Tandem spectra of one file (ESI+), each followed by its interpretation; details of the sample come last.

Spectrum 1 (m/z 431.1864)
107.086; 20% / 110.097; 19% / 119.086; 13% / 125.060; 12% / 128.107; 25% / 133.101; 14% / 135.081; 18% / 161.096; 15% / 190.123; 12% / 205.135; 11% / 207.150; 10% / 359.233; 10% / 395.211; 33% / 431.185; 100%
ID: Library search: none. Formula: undetermined. Neutral losses: HCl to 395.211. Small ions: 135.081 C9H11O+, 128.107 C7H14NO+, 125.060 C7H9O2+, 119.086 C9H11+, 110.097 C7H12N+, 107.086 C8H11+. Elutes at 6.9 min.

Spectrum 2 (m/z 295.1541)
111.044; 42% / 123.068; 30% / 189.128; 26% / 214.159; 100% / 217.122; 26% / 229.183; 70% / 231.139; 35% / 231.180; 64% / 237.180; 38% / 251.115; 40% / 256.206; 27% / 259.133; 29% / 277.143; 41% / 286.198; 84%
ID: Tentative composition C16H23O5+. (p = 0.65). Elutes at 6.9 min.
Assigned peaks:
- 277.143: C16H21O4+
- 259.133: C16H19O3+
- 231.139: C15H19O2+
- 217.122: C14H17O2+
- 189.128: C13H17O+
- 111.044: C6H7O2+

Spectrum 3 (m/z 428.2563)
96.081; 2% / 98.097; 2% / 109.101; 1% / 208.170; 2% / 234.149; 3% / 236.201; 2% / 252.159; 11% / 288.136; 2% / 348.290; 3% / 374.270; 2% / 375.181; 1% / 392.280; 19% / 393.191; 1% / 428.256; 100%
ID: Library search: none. Formula: undetermined. Neutral losses: HCl to 392.280, HPO3 to 348.290. Small ions: 109.101 C8H13+, 98.097 C6H12N+, 96.081 C6H10N+. Elutes at 6.9 min.

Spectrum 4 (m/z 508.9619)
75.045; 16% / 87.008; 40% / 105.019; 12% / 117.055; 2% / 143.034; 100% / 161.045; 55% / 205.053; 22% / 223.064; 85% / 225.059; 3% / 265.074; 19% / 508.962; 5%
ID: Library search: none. Formula: undetermined. Small ions: 143.034 C6H7O4+, 105.019 C3H5O4+, 87.008 C3H3O3+, 75.045 C3H7O2+. Elutes at 7.0 min.

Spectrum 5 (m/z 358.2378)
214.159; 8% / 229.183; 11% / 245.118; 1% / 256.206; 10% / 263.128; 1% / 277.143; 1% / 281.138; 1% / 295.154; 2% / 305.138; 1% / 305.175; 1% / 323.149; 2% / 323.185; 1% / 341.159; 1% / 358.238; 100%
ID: Tentative composition C22H32NO3+. (p = 0.64). Elutes at 7.0 min.
Assigned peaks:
- 358.238: precursor
- 256.206: C18H26N+
- 245.118: C15H17O3+
- 229.183: C16H23N+•
- 214.159: C15H20N+

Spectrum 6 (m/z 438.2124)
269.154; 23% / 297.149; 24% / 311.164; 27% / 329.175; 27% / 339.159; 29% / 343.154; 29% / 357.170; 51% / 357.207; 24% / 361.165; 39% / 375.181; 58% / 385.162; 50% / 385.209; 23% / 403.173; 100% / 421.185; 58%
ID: C22H32NO8+; most likely C22H28O8 as [M+NH4]+. No structure assigned. (p = 0.97). Elutes at 7.0 min.
Assigned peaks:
- 375.181: C21H27O6+
- 361.165: C20H25O6+
- 357.170: C21H25O5+
- 343.154: C20H23O5+
- 339.159: C21H23O4+
- 329.175: C20H25O4+
- 311.164: C20H23O3+
- 297.149: C19H21O3+
- 269.154: C18H21O2+

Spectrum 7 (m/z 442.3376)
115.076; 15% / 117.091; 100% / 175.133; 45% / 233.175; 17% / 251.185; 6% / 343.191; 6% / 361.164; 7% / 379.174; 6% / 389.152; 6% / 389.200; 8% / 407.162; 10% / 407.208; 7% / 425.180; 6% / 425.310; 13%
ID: Likely PPG (7), CC(O)COC(C)COC(C)COC(C)COC(C)COC(C)COC(C)CO (C21H44O8, [M+NH4]+). Class: Organooxygen compounds. (p = 0.71). Elutes at 7.1 min.
Assigned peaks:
- 233.175: C12H25O4+
- 175.133: C9H19O3+
- 117.091: C6H13O2+
- 115.076: C6H11O2+
Possible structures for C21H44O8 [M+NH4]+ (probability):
- 0.71 PPG (7), CC(O)COC(C)COC(C)COC(C)COC(C)COC(C)COC(C)CO
- 0.04 CC(O)COCC(C)OCC(C)OCC(C)OCC(C)OCC(C)OCC(C)O
- 0.25 something else

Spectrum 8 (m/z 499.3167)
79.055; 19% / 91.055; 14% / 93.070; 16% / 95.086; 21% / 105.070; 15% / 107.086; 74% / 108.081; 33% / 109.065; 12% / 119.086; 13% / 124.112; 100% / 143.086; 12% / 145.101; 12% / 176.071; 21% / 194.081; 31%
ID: Tentative composition C29H43N2O5+. (p = 0.82). Elutes at 7.1 min.
Assigned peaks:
- 194.081: C10H12NO3+
- 176.071: C10H10NO2+
- 143.086: C11H11+
- 124.112: C8H14N+
- 119.086: C9H11+
- 109.065: C7H9O+
- 108.081: C7H10N+
- 107.086: C8H11+
- 105.070: C8H9+
- 95.086: C7H11+
- 93.070: C7H9+
- 91.055: C7H7+
- 79.055: C6H7+

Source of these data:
Source given for the study: environmental samples
MS platform: Q Exactive
Preparation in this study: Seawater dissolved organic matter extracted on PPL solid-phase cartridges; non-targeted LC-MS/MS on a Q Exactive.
Extract: PPL solid-phase extraction
Material: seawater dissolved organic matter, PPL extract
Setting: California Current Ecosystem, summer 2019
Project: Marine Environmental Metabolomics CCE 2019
